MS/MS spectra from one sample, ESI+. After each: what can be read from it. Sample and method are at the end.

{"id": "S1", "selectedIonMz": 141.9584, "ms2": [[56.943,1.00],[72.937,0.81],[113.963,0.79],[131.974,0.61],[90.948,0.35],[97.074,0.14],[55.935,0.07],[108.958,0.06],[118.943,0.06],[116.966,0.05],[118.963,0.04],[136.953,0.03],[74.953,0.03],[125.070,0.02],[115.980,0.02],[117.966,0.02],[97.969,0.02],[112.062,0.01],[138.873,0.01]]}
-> Likely inorganic or metal-containing ion. RT = 206 s Energy setting: 40.

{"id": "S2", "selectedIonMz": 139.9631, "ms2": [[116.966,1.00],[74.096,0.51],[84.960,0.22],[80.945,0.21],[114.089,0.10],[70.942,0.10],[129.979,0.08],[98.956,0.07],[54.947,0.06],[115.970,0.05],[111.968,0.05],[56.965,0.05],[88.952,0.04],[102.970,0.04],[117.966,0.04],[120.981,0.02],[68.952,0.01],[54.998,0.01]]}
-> Likely inorganic or metal-containing ion. The spectrum may be mixed. RT = 206 s Energy setting: 40.

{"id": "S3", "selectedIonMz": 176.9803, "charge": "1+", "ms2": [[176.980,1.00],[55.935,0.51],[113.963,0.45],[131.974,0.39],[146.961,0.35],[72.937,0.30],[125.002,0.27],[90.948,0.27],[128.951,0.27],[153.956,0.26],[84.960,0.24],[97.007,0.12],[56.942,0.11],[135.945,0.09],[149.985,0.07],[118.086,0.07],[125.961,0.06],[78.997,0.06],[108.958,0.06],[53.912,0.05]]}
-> Likely inorganic or metal-containing ion. The spectrum may be mixed. RT = 208 s Energy setting: 40.

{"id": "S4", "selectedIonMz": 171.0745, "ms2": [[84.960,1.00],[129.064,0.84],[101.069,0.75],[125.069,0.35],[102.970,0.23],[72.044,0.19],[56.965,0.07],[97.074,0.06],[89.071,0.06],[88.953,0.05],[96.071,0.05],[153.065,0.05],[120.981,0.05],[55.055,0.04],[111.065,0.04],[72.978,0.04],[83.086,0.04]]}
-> Precursor loses C2H2O to 129.064, CH2O2 to 125.069. RT = 205 s Energy setting: 40.

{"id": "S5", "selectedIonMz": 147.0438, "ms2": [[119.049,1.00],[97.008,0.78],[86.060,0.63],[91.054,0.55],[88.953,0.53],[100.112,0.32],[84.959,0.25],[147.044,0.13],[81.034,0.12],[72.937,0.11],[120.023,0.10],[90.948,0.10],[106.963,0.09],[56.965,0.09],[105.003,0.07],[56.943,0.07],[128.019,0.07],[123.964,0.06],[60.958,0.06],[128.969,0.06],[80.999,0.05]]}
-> Assigned ions: 119.049 C8H7O+, 91.054 C7H7+, 81.034 C5H5O+. Ion formula C9H7O2+; adduct and structure open. Possibly formed in the source. RT = 206 s Energy setting: 40.

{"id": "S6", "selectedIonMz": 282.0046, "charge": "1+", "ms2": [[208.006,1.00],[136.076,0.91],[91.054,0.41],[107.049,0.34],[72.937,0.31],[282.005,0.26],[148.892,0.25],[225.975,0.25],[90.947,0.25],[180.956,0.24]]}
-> Precursor loses C2H2O3 to 208.006. RT = 205 s Energy setting: 40.

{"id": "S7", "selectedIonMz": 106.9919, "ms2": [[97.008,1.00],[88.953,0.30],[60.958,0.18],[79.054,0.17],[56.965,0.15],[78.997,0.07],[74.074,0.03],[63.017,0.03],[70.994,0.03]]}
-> Likely aluminium adduct ion: AlCH4O4+. This scan alone may not settle the call. The spectrum may be mixed. RT = 209 s Energy setting: 40.

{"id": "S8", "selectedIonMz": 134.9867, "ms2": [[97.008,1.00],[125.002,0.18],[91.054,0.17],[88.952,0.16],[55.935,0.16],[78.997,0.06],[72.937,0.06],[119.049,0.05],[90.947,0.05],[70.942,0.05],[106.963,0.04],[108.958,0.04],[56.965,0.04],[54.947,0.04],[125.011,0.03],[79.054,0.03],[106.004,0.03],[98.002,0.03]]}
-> Likely inorganic or metal-containing ion. This scan alone may not settle the call. RT = 208 s Energy setting: 40.

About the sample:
Species: Canis lupus familiaris
Acquired on: Thermo Q Exactive Orbitrap
Material: serum
Sample: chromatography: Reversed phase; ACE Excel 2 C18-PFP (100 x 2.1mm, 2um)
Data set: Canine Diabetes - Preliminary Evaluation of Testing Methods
